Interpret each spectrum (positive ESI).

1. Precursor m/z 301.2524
94.006 3
128.835 5
128.866 5
128.884 4
128.910 5
128.926 4
128.999 3
143.028 9
165.073 3
173.133 4
176.186 3
187.147 3
192.916 3
201.162 3
227.180 5 C17H23+ (C4H10O lost)
255.210 6 C19H27+ (C2H6O lost)
262.740 7
283.173 5
283.202 6
283.241 100 C21H31+ (H2O lost)
-> Composition C21H33O+; not identified further. Confidence 0.91. RT 9.3 min.
Structure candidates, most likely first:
3alpha-hydroxy-5alpha-pregnan-20-one, CC(=O)C1CCC2C3CCC4CC(O)CCC4(C)C3CCC12C as [M+H-H2O]+: 30%
CCC1CC2C3CCC(=O)C3(C)CCC2C2(C)CCCC=C12 as [M+H]+: 9%
5alpha-Pregn-2-en-20-one, CC(=O)C1CCC2C3CCC4CC=CCC4(C)C3CCC12C as [M+H]+: 9%
CCC1CCCC2(C)C1=CCC1C3CCC(=O)C3(C)CCC12 as [M+H]+: 6%
other: 46%

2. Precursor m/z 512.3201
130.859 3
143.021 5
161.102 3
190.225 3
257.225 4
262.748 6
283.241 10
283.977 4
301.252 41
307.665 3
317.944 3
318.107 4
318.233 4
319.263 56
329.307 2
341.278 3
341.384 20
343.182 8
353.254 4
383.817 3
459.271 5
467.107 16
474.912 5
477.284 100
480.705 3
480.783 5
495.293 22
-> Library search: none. Tentative formulas, best first: C27H46NO8+ (score 0.38, explains 56%). Precursor loses NH3 to 495.293, H2O + NH3 to 477.284. RT 9.3 min.

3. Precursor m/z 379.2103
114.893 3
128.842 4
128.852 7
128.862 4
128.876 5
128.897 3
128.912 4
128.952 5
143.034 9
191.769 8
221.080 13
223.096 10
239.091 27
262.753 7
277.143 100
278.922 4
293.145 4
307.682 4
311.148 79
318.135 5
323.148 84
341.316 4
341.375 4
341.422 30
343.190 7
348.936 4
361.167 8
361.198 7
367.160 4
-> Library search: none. Tentative formulas, best first: C21H31O6+ (score 0.81, explains 59%). Top candidate: [M+H]+ of C21H30O6. Under C21H31O6+: peaks explained: 343.190 C21H27O4+, 323.148 C17H23O6+, 311.148 C16H23O6+, 277.143 C16H21O4+, 239.091 C12H15O5+, 223.096 C12H15O4+, 221.080 C12H13O4+. Precursor loses C4H8 to 323.148, C5H8 to 311.148. RT 9.4 min.

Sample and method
Sample origin: Homo sapiens
MS platform: LTQ Orbitrap
Material: urine
Time: 0 min
Method: positive ionization, DDA, LTQ Orbitrap
Treatment: blueberry (Vaccinium corymbosum) supplement
Dataset: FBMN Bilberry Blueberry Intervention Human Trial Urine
